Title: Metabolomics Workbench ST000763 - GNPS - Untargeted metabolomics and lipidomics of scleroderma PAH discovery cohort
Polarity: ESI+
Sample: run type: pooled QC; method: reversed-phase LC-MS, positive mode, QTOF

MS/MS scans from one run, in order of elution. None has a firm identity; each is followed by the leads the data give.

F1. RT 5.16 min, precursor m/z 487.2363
417.159 100 C19H31O6P2+ (loss of C5H10)
487.237 54 precursor
361.095 8 C15H23O6P2+
147.022 8 C5H8O3P+
97.077 5
305.036 5 C11H15O6P2+
229.004 4
165.031 4
88.114 4
210.993 3
147.116 3
What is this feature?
C24H41O6P2+; most likely C24H40O6P2 as [M+H]+. No structure assigned.
Possible structures for C24H40O6P2 [M+H]+ (probability): CC(C)(C)COP1OCC2(CO1)COP(Oc1ccc(C(C)(C)C)cc1C(C)(C)C)OC2 (in silico) (0.20); none of these (0.80)

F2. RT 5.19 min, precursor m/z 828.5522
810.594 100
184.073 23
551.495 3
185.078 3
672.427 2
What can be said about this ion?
Ion formula probably C48H79NO8P+.

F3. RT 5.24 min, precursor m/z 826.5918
808.586 100 C46H83NO8P+ (loss of H2O)
826.594 92 precursor
184.073 20 C5H15NO4P+
549.489 9 C35H65O4+
Which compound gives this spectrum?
C46H85NO9P+; most likely C46H84NO9P as [M+H]+. No structure assigned.

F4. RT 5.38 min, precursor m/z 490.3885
490.392 100 precursor
100.113 52 C6H14N+
391.289 3
83.087 3
165.095 2
149.023 2
55.058 1
Which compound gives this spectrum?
C30H52NO4+; most likely C30H51NO4 as [M+H]+. No structure assigned. A better scan would help confirm this.

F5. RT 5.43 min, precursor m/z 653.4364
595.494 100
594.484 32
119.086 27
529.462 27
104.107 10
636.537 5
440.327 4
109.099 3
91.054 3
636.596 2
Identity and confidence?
Ion formula probably C40H61O7+. This ion alone may not settle the call.

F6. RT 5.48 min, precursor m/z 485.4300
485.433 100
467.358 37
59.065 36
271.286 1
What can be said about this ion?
Ion formula C28H57N2O4+; adduct and structure open. This ion alone may not settle the call.

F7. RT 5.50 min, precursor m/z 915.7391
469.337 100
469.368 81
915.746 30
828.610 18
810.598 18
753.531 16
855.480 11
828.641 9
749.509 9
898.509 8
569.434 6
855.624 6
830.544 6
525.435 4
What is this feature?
Ion formula probably C58H100NaO6+. A better scan would help confirm this.

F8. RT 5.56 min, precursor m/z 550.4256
550.422 100 precursor
378.408 22 C26H52N+
396.421 11 C26H54NO+
532.415 8 C29H59NO5P+ (loss of H2O)
515.477 3
429.375 2
476.382 2
490.260 2
445.363 2
155.008 1
532.457 1
507.376 1
497.470 1
533.471 1
What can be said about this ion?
C29H61NO6P+; most likely C29H60NO6P as [M+H]+. No structure assigned.
